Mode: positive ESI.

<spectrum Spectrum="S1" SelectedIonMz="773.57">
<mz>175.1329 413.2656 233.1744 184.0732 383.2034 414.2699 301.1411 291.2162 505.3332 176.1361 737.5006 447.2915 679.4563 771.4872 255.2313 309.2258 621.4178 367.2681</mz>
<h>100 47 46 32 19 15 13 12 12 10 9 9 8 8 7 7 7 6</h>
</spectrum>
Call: Likely siloxane background ion. A better scan would help confirm this. (p = 0.93). RT 4180 s.

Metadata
Source: Theonella swinhoei
MS platform: Q Exactive
Preparation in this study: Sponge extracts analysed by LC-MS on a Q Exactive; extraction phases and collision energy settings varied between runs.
Study: Theonella swinhoei (white chemotype)
